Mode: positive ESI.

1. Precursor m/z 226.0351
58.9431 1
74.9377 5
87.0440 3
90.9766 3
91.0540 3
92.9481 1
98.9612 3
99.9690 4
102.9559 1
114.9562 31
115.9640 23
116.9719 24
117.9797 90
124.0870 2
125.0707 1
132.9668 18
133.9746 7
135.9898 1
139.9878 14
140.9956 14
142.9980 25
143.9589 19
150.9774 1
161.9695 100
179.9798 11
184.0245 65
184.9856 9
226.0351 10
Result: Reads as inorganic or metal-containing ion. RT 6.0 min.

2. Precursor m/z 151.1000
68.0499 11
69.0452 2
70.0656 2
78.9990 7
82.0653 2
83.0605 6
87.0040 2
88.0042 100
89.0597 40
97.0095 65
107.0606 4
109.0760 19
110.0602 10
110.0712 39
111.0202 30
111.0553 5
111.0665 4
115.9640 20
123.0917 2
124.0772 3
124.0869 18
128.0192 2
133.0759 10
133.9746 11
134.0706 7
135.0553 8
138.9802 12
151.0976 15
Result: Small ions: 110.0602 C6H8NO+, 68.0499 C4H6N+. RT 6.0 min.

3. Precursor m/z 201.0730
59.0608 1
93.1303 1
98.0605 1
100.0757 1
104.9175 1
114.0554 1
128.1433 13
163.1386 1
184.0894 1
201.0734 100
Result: Ion formula probably C8H10N4NaO+. This ion alone may not settle the call. RT 6.0 min.

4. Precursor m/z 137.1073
56.0499 4 C3H6N+ (C5H7N lost)
63.0294 1
68.0499 1 C4H6N+ (C4H7N lost)
69.0450 1 C3H5N2+ (C5H8 lost)
70.0287 1
95.0606 5 C5H7N2+ (C3H6 lost)
96.0557 1
96.0807 5 C6H10N+ (C2H3N lost)
97.0399 1
97.0761 2 C5H9N2+ (C3H4 lost)
98.0422 1
109.0760 8 C6H9N2+ (C2H4 lost)
110.0596 1
110.0714 3
110.0962 1 C7H12N+ (HCN lost)
111.0554 10
119.0600 3
120.0444 1
137.1073 100 precursor
Result: The ion is C8H13N2+. RT 6.0 min.

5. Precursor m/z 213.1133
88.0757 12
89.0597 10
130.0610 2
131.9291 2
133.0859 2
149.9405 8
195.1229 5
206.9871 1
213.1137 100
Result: Reads as inorganic or metal-containing ion. A better scan would help confirm this. RT 6.1 min.

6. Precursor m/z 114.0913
55.0547 3 C4H7+ (C2H5NO lost)
56.0499 6 C3H6N+ (C3H6O lost)
58.0655 3 C3H8N+ (C3H4O lost)
59.0608 10
67.0294 4
68.0499 1 C4H6N+ (C2H6O lost)
69.0450 3
69.0701 5 C5H9+ (CH3NO lost)
70.0654 3 C4H8N+ (C2H4O lost)
71.0294 3
72.0447 5 C3H6NO+ (C3H6 lost)
72.0810 13 C4H10N+ (C2H2O lost)
73.0762 18
74.0602 4 C3H8NO+ (C3H4 lost)
74.0965 1
79.0544 4 C6H7+ (H2O + NH3 lost)
80.0345 1
83.0605 3
86.0601 3 C4H8NO+ (C2H4 lost)
86.0713 1
86.0966 1 C5H12N+ (CO lost)
90.0007 3
91.0005 1
96.0445 1
96.0807 9 C6H10N+ (H2O lost)
97.0648 1 C6H9O+ (NH3 lost)
100.0055 1
114.0914 100 precursor
Result: C6H12NO+; most likely C6H11NO as [M+H]+. No structure assigned. RT 6.1 min.
Structure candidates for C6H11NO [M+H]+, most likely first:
  Caprolactam, OC1=NCCCCC1, p=0.22
  3-iminohexan-2-one, CCCC(=N)C(C)=O, p=0.07
  4-iminohexan-2-one, CCC(=N)CC(C)=O, p=0.04
  something else, p=0.67

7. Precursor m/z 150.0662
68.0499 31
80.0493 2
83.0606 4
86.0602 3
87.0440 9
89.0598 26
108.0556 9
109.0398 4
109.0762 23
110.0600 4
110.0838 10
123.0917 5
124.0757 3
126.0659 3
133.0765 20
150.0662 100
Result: Ion formula probably C7H8N3O+. RT 6.1 min.

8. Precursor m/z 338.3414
55.0547 23 C4H7+
57.0703 56 C4H9+
67.0545 19 C5H7+
69.0702 72 C5H9+
71.0858 35 C5H11+
81.0700 43 C6H9+
83.0856 76 C6H11+
85.1013 20 C6H13+
93.0699 18 C7H9+
95.0855 49 C7H11+
97.0648 18 C6H9O+
97.1012 70 C7H13+
100.0757 23 C5H10NO+
107.0856 21 C8H11+
109.1013 35 C8H13+
111.0803 19 C7H11O+
111.1169 32 C8H15+
114.0914 26 C6H12NO+
121.1012 27 C9H13+
123.1168 18 C9H15+
125.0963 14 C8H13O+
128.1068 14 C7H14NO+
135.1168 37 C10H15+
149.1325 28 C11H17+
163.1485 13 C12H19+
303.3040 28 C22H39+ (H2O + NH3 lost)
321.3152 39 C22H41O+ (NH3 lost)
338.3413 100 precursor
Result: C22H44NO+; most likely C22H43NO as [M+H]+. No structure assigned. Likely class: Fatty Acyls. RT 6.1 min.

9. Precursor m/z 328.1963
73.0287 61 C3H5O2+
87.0443 2
89.0598 100 C4H9O2+ (piece *CCOCCO)
117.0550 2
118.9674 2
133.0859 57 C6H13O3+ (piece *CCOCCOCCO)
134.0895 3
154.8097 2
168.0846 2
177.1127 16 C8H17O4+ (piece *CCOCCOCCOCCO)
195.1240 2
235.8960 10
236.2678 2
239.1507 3
263.8906 16
264.8941 3
283.1744 40 C12H27O7+ (CH3NO lost)
283.2035 2
286.3009 2
311.1702 7 C13H27O8+ (NH3 lost)
Result: [M+NH4]+ of C13H26O8, probably O=COCCOCCOCCOCCOCCOCCO. Likely class: Carboxylic acids and derivatives. RT 6.2 min.
Structure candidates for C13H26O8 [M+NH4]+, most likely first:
  O=COCCOCCOCCOCCOCCOCCO, p=0.75
  something else, p=0.25

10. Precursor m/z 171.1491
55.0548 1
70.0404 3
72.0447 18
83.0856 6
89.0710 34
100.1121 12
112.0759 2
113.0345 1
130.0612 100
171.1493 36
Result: C9H19N2O+; most likely C9H18N2O as [M+H]+. No structure assigned. RT 6.2 min.

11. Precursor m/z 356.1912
73.0287 100 C3H5O2+
87.0441 9 C4H7O2+
89.0599 49 C4H9O2+
104.1058 7
118.0396 7
133.0863 38 C6H13O3+
225.2720 8
267.9558 7
283.1753 27 C12H27O7+ (C2H3NO2 lost)
Result: C14H30NO9+; most likely C14H26O9 as [M+NH4]+. No structure assigned. RT 6.2 min.
Structure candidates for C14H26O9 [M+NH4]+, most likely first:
  O=C(O)CCOCCOCCOCCOCCOCCC(=O)O, p=0.34
  O=COCCOCCOCCOCCOCCOCCOC=O (in silico), p=0.06
  something else, p=0.60

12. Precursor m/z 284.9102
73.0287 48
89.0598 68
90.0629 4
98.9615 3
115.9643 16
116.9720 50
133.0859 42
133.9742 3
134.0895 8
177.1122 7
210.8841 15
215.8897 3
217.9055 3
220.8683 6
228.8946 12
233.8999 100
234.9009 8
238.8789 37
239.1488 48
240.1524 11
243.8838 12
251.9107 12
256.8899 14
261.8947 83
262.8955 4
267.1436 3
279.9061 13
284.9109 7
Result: Reads as inorganic or metal-containing ion. RT 6.2 min.

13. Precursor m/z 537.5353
65.0193 1
70.0644 1
97.9452 2
131.9571 2
141.0506 2
281.2945 35 C18H37N2+
282.2788 100 C18H36NO+
283.2821 7
299.3050 29 C18H39N2O+
300.3077 2
386.8869 2
537.5356 7 precursor
Result: Tentatively N-[2-(hexadecanoylamino)ethyl]hexadecanamide, CCCCCCCCCCCCCCCC(=O)NCCNC(=O)CCCCCCCCCCCCCCC or a related isomer (C34H68N2O2, [M+H]+). Likely class: Fatty Acyls. RT 6.2 min.
Structure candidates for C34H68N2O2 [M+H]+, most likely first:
  N-[2-(hexadecanoylamino)ethyl]hexadecanamide, CCCCCCCCCCCCCCCC(=O)NCCNC(=O)CCCCCCCCCCCCCCC, p=0.68
  something else, p=0.32

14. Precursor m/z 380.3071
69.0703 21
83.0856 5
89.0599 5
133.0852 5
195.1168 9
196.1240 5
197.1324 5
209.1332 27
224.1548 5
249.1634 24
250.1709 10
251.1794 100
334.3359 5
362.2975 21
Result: Mass differences fit H2O to 362.2975. Small ions: 69.0703 C5H9+. RT 6.3 min.

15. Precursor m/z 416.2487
51.9291 3
52.9196 2
73.0287 80 C3H5O2+
89.0598 100 C4H9O2+
133.0859 63 C6H13O3+
147.8587 3
177.1125 20 C8H17O4+
200.0565 4
205.1074 4
283.1768 5
371.2269 24 C16H35O9+ (CH3NO lost)
399.2244 4
Result: C17H38NO10+; most likely C17H34O10 as [M+NH4]+. No structure assigned. RT 6.3 min.
Structure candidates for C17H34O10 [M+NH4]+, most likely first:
  O=COCCOCCOCCOCCOCCOCCOCCOCCO (in silico), p=0.21
  something else, p=0.79

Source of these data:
Source given for the study: environmental samples
MS platform: Q Exactive
Study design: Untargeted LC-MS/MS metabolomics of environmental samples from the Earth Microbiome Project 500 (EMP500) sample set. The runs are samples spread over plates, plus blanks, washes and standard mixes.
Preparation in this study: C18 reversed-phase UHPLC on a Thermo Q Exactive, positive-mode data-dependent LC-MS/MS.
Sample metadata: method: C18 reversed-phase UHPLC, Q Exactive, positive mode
Title: EMP 500 Metabolomics
Accession: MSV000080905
